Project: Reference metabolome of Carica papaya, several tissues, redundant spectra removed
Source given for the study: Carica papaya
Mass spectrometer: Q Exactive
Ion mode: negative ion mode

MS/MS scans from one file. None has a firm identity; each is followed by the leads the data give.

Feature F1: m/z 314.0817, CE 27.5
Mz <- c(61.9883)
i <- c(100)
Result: Tentative composition C12H16N3O5S-.

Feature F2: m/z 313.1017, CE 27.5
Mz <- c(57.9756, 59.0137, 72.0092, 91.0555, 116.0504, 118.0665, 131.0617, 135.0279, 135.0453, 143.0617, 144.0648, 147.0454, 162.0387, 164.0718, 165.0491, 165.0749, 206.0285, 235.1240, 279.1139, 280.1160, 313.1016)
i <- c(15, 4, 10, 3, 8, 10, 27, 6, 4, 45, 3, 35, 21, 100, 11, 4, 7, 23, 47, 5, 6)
assignment <- c("CNS-", "C2H3O2-", "C2H2NO2-", NA, "C8H6N-", "C8H8N-", "C8H7N2-", "C8H7S-", "C8H7O2-", "C9H7N2-", NA, "C9H7O2-", "C9H8NS-", "C9H10NO2-", "C8H9N2S-", NA, "C10H8NO2S-", "C16H15N2- (loss of CH2O2S)", "C17H15N2O2- (loss of H2S)", NA, "C17H17N2O2S- precursor")
Result: Tentative composition C17H17N2O2S-.

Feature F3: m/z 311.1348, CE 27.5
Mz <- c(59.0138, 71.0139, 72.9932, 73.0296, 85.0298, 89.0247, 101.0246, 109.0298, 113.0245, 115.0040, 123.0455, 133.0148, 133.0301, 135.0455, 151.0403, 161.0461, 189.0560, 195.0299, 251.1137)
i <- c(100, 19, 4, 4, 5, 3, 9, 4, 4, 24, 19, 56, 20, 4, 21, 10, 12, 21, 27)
assignment <- c("C2H3O2-", "C3H3O2-", NA, NA, "C4H5O2-", NA, "C4H5O3-", "C6H5O2-", NA, "C4H3O4-", "C7H7O2-", "C4H5O5-", "C8H5O2-", "C8H7O2-", "C8H7O3-", "C6H9O5-", NA, "C9H7O5-", "C10H19O7- (loss of C2H4O2)")
Result: Ion C12H23O9-, likely [M+CH3COO]- of C10H20O7; structure open.

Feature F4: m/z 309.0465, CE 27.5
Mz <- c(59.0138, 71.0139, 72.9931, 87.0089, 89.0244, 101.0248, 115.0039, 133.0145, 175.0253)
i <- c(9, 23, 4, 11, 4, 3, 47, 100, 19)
assignment <- c("C2H3O2-", "C3H3O2-", "C2HO3-", "C3H3O3-", "C3H5O3-", NA, "C4H3O4-", "C4H5O5-", "C6H7O6-")
Result: Ion C10H13O11-, likely [M-H]- of C10H14O11; structure open.
Chance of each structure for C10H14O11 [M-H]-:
- O=C(CC(O)C(=O)O)OC1OC(C(=O)O)C(O)C(O)C1O (in silico): 0.07
- O=C(O)CC(O)C(=O)OC1OC(C(=O)O)C(O)C(O)C1O (in silico): 0.03
- not listed: 0.90

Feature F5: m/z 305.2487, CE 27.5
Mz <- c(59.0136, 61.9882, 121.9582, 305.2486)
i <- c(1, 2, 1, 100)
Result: Tentative composition C20H33O2-.

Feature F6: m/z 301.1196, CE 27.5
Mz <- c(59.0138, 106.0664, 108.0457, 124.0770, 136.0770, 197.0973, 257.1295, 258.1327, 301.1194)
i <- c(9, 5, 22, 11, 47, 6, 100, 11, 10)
assignment <- c("C2H3O2-", "C7H8N-", "C6H6NO-", "C7H10NO-", "C8H10NO-", "C14H13O-", "C15H17N2O2- (loss of CO2)", NA, "C16H17N2O4- precursor")
Result: Tentative composition C16H17N2O4-.

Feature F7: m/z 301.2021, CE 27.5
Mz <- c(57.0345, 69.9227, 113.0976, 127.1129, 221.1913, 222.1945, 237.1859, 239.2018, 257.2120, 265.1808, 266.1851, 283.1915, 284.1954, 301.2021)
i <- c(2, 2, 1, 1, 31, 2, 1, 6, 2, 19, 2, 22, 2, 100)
assignment <- c("C3H5O-", NA, "C7H13O-", "C8H15O-", "C15H25O- (loss of CH4O4)", NA, "C15H25O2- (loss of CH2O2 + H2O)", "C15H27O2- (loss of CH2O3)", "C15H29O3- (loss of CO2)", "C16H25O3- (loss of 2 H2O)", NA, "C16H27O4- (loss of H2O)", NA, "C16H29O5- precursor")
Result: Tentatively xi-8-Hydroxyhexadecanedioic acid, O=C(O)CCCCCCCC(O)CCCCCCC(=O)O or a related isomer (C16H30O5, [M-H]-). Class: Fatty Acyls.
Chance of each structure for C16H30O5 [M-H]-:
- xi-8-Hydroxyhexadecanedioic acid, O=C(O)CCCCCCCC(O)CCCCCCC(=O)O: 0.34
- xi-7-Hydroxyhexadecanedioic acid, O=C(O)CCCCCCCCC(O)CCCCCC(=O)O: 0.08
- 5-hydroxyhexadecanedioic acid, O=C(O)CCCCCCCCCCC(O)CCCC(=O)O: 0.05
- not listed: 0.53

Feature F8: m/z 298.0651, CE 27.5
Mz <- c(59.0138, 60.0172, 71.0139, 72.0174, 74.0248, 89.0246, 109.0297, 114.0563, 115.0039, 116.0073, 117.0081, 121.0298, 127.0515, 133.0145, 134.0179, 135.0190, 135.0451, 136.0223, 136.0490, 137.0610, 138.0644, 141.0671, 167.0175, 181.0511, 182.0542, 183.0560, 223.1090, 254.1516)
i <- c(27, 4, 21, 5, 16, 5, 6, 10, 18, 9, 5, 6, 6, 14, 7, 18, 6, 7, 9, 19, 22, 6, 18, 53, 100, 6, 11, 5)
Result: Low-mass fragments fit 141.0671 C6H9N2O2-, 127.0515 C5H7N2O2-, 115.0039 C4H3O4-, 114.0563 C5H8NO2-, 89.0246 C3H5O3-, 74.0248 C2H4NO2-, 71.0139 C3H3O2-, 59.0138 C2H3O2-. Commonly read as 74.0248 (glycinate), though other structures fit.

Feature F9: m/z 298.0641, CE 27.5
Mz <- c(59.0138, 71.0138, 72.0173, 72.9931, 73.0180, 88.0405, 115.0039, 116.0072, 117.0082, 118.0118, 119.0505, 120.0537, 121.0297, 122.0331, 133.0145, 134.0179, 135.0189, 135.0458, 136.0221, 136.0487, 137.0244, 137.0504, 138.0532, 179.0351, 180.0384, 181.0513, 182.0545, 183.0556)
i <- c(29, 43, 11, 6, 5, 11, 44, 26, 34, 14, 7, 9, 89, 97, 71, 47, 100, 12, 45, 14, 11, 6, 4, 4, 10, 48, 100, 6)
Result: Precursor loses C6H8O6 to 122.0331. Low-mass fragments fit 115.0039 C4H3O4-, 88.0405 C3H6NO2-, 72.9931 C2HO3-, 71.0138 C3H3O2-, 59.0138 C2H3O2-.

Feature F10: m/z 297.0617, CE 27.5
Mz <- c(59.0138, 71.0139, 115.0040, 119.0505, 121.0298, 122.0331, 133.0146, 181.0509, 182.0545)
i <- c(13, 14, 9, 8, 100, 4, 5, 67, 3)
assignment <- c("C2H3O2-", "C3H3O2-", "C4H3O4-", "C8H7O-", "C7H5O2-", NA, "C4H5O5-", "C9H9O4-", NA)
Result: Tentatively 2-[3-(3,4-dihydroxyphenyl)propanoyloxy]butanedioic acid, O=C(O)CC(OC(=O)CCc1ccc(O)c(O)c1)C(=O)O (C13H14O8, [M-H]-).
Chance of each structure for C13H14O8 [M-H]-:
- 2-[3-(3,4-dihydroxyphenyl)propanoyloxy]butanedioic acid, O=C(O)CC(OC(=O)CCc1ccc(O)c(O)c1)C(=O)O: 0.61
- not listed: 0.39

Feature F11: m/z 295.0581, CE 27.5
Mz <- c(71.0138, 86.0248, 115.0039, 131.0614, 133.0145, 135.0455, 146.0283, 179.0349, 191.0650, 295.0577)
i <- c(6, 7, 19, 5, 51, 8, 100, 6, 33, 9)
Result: Candidate ion formulas, none certain: C13H15N2O2S2- (81% of fragment height). If right, neutral C13H16N2O2S2, [M-H]-. Under C13H15N2O2S2-: fragments: 191.0650 C10H11N2S-, 146.0283 C5H8NO2S-, 135.0455 C8H7O2-, 133.0145 C5H9S2-, 131.0614 C8H7N2-, 86.0248 C3H4NO2-, 71.0138 C3H3O2-.

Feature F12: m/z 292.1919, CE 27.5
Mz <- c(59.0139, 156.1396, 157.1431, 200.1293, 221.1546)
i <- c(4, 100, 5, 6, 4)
assignment <- c("C2H3O2-", "C9H18NO- (piece *NC(=O)CCCCCCCC)", NA, "C10H18NO3- (loss of C7H8)", "C14H21O2- (loss of C3H5NO)")
Result: [M-H]- of C17H27NO3, probably Nonivamide, CCCCCCCCC(=O)NCc1ccc(O)c(OC)c1. Class: Phenols.
Chance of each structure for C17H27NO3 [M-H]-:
- Nonivamide, CCCCCCCCC(=O)NCc1ccc(O)c(OC)c1: 0.74
- Nordihydrocapsaicin, COc1cc(CNC(=O)CCCCCC(C)C)ccc1O: 0.16
- not listed: 0.10

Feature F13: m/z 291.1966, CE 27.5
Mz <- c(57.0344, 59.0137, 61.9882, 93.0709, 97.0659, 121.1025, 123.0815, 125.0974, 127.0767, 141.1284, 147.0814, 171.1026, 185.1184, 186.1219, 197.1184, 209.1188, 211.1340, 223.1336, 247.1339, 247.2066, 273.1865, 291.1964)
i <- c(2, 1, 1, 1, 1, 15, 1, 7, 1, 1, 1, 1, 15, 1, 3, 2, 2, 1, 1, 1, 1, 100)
assignment <- c("C3H5O-", NA, NA, "C7H9-", "C6H9O-", "C9H13-", "C8H11O-", "C8H13O-", NA, "C9H17O-", "C10H11O-", NA, "C10H17O3-", NA, "C11H17O3- (loss of C7H10)", "C12H17O3- (loss of C6H10)", "C12H19O3- (loss of C6H8)", "C13H19O3- (loss of C5H8)", NA, NA, "C18H25O2- (loss of H2O)", "C18H27O3- precursor")
Result: Probably FA 18:4;O, C18H28O3, as [M-H]-.

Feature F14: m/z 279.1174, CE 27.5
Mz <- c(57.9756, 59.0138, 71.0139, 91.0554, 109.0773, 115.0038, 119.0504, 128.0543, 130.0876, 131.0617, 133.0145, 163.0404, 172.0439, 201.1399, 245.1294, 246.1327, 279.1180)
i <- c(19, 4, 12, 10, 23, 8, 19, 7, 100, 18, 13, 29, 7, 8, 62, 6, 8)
assignment <- c("CNS-", NA, "C3H3O2-", "C7H7-", "C6H9N2-", NA, "C8H7O-", "C6H10NS-", "C6H12NO2-", "C8H7N2-", NA, NA, "C7H10NO2S-", "C13H17N2- (loss of CH2O2S)", "C14H17N2O2- (loss of H2S)", NA, "C14H19N2O2S- precursor")
Result: Tentative composition C14H19N2O2S-.

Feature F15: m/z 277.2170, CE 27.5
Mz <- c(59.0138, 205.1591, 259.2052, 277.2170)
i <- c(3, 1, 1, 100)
assignment <- c("C2H3O2-", "C14H21O- (loss of C4H8O)", NA, "C18H29O2- precursor")
Result: Ion C18H29O2-, likely [M-H]- of C18H30O2; structure open. Class: Fatty Acyls.

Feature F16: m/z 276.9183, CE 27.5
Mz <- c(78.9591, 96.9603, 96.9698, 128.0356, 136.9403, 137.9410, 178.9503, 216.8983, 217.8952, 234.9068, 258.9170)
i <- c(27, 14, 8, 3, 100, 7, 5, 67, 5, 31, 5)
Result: Reads as inorganic or metal-containing ion.

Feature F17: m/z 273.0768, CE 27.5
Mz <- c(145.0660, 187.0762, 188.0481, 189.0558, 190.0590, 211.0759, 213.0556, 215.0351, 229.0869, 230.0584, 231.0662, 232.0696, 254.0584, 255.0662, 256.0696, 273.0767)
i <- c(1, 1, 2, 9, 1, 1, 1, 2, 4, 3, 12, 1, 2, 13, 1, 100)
assignment <- c("C10H9O-", "C12H11O2- (loss of C3H2O3)", "C11H8O3-•", "C11H9O3- (loss of C4H4O2)", NA, "C14H11O2- (loss of CH2O3)", "C13H9O3- (loss of C2H4O2)", "C12H7O4- (loss of C3H6O)", "C14H13O3- (loss of CO2)", "C13H10O4-•", "C13H11O4- (loss of C2H2O)", NA, "C15H10O4-•", "C15H11O4- (loss of H2O)", NA, "C15H13O5- precursor")
Result: Tentatively atrochrysone, CC1(O)CC(=O)c2c(cc3cc(O)cc(O)c3c2O)C1 or a related isomer (C15H14O5, [M-H]-).
Chance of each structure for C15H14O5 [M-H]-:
- atrochrysone, CC1(O)CC(=O)c2c(cc3cc(O)cc(O)c3c2O)C1: 0.35
- 3,6,9-trihydroxy-3,7-dimethyl-2H-benzo[f]chromen-1-one, Cc1cc(O)cc2c3c(cc(O)c12)OC(C)(O)CC3=O: 0.05
- not listed: 0.60

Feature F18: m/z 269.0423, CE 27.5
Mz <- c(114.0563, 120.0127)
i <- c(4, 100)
assignment <- c("C5H8NO2-", "C3H6NO2S-")
Result: Tentatively 2-amino-3-(benzylcarbamothioylsulfanyl)propanoic acid, NC(CSC(=S)NCc1ccccc1)C(=O)O (C11H14N2O2S2, [M-H]-). Class: Carboxylic acids and derivatives.
Chance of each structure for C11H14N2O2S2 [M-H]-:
- 2-amino-3-(benzylcarbamothioylsulfanyl)propanoic acid, NC(CSC(=S)NCc1ccccc1)C(=O)O: 0.65
- not listed: 0.35

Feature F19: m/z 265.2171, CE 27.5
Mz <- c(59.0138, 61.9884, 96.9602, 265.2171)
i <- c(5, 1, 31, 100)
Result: Tentative composition C17H29O2-.
